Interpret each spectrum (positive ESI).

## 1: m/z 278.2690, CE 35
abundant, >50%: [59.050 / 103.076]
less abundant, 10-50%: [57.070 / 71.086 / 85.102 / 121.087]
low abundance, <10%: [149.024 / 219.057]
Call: [M+NH4]+ of C15H32O3; a weak lead is 1-[2-(2-methoxyethoxy)ethoxy]decane, CCCCCCCCCCOCCOCCOC or something close to it. Class: Organooxygen compounds. Confidence 0.52. It comes off at 21.2 min.
Peak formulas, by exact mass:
- 121.087 = C5H13O3+
- 103.076 = C5H11O2+
- 85.102 = C6H13+
- 71.086 = C5H11+
- 59.050 = C3H7O+
- 57.070 = C4H9+
Structure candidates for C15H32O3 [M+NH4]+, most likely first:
- 1-[2-(2-methoxyethoxy)ethoxy]decane, CCCCCCCCCCOCCOCCOC, p=0.52
- 2-(1-decoxypropan-2-yloxy)ethanol, CCCCCCCCCCOCC(C)OCCO, p=0.04
- none of these, p=0.44

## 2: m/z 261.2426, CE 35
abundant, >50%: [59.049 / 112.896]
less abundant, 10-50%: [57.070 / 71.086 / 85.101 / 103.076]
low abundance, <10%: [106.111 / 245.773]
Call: C15H33O3+; most likely C15H32O3 as [M+H]+. No structure assigned. Class: Organooxygen compounds. Confidence 0.96. It comes off at 21.2 min.
Peak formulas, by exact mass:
- 103.076 = C5H11O2+
- 85.101 = C6H13+
- 71.086 = C5H11+
- 59.049 = C3H7O+
- 57.070 = C4H9+
Structure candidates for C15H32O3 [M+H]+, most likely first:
- 1-[2-(2-methoxyethoxy)ethoxy]decane, CCCCCCCCCCOCCOCCOC, p=0.45
- none of these, p=0.55

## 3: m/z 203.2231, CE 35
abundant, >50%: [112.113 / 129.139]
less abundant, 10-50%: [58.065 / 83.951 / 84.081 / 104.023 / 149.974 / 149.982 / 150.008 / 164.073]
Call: Composition C10H27N4+; not identified further. This scan alone may not settle the call. Much of the strong signal is not assigned to this ion. It comes off at 21.3 min.

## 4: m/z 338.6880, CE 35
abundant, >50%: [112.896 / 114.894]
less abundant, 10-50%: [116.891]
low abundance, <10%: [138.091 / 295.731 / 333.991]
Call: Likely inorganic or metal-containing ion. This scan alone may not settle the call. Confidence 0.78. It comes off at 21.3 min.

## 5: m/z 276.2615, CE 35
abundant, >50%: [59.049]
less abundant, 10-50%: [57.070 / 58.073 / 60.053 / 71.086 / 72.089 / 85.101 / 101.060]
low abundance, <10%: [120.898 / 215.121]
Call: C16H35O3+; most likely C16H34O3 as [M+H]+. No structure assigned. The selected precursor is its M+1 isotope peak. Confidence 0.92. It comes off at 21.2 min.

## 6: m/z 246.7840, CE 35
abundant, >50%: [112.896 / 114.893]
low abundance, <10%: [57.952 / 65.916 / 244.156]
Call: Likely inorganic or metal-containing ion. This scan alone may not settle the call. Confidence 0.78. It comes off at 21.2 min.

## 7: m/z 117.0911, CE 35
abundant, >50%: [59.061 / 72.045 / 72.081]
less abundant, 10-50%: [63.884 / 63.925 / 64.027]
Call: Best ion formula, uncertain: C6H13O2+. Much of the strong signal is not assigned to this ion. The spectrum may be mixed. It comes off at 21.2 min.

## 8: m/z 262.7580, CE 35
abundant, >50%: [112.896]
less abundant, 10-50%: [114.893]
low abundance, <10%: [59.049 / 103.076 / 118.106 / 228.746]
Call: Low-mass fragments fit 59.049 C3H7O+. Formula: undetermined. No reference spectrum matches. It comes off at 21.2 min.

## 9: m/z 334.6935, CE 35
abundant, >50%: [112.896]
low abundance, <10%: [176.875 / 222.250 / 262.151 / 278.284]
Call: Likely inorganic or metal-containing ion. Confidence 0.65. It comes off at 21.3 min.

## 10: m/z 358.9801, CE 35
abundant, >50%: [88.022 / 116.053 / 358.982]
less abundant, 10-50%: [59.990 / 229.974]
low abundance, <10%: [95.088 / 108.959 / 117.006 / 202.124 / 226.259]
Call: Probably not a sample metabolite as such: aluminium adduct ion, AlC15H8O7S+. Confidence 0.62. It comes off at 21.2 min.

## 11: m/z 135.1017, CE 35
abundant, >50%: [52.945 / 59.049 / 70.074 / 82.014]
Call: C6H15O3+; most likely C6H14O3 as [M+H]+. No structure assigned. Much of the strong signal is not assigned to this ion. It comes off at 21.3 min.

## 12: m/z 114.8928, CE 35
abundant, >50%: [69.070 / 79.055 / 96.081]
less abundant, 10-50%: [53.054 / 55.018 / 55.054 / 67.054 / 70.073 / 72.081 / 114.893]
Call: Formula: undetermined. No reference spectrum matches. It comes off at 21.2 min.

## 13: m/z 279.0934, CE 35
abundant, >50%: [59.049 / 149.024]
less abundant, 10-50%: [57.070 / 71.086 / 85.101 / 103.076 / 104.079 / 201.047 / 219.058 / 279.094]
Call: Best ion formula, uncertain: C18H16OP+. The spectrum may be mixed. It comes off at 21.2 min.

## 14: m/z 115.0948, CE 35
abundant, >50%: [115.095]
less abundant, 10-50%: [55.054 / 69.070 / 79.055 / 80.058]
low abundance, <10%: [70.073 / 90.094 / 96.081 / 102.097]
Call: [M+H]+ of C6H11NO; best candidate, uncertain: Caprolactam, OC1=NCCCCC1. The selected precursor is its M+1 isotope peak. Confidence 0.68. The spectrum may be mixed. It comes off at 21.3 min.

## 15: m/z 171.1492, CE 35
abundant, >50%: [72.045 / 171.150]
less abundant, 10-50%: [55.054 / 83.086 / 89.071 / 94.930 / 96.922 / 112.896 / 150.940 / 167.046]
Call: [M+H]+ of C9H18N2O; best candidate, uncertain: 3-Cyclohexyl-1,1-dimethylurea, CN(C)C(=O)NC1CCCCC1. This scan alone may not settle the call. Confidence 0.51. It comes off at 21.3 min.
Peak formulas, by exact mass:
- 171.150 = C9H19N2O+ precursor
- 89.071 = C3H9N2O+ (loss of C6H10)
- 83.086 = C6H11+ (loss of C3H8N2O)
- 72.045 = C3H6NO+ (loss of C6H13N)
- 55.054 = C4H7+
Structure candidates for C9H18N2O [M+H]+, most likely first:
- 3-Cyclohexyl-1,1-dimethylurea, CN(C)C(=O)NC1CCCCC1, p=0.51
- none of these, p=0.49

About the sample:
Organism or sample type: Vibrio cholerae
Instrument: Thermo Fusion Orbitrap
Study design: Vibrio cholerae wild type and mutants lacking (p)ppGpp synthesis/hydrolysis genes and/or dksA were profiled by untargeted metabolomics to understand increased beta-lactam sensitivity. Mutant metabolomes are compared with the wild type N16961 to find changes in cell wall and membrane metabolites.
Strain: N16961 background
Material: bacterial cells
Genotype: wild type
Method: hilic pos
Dataset: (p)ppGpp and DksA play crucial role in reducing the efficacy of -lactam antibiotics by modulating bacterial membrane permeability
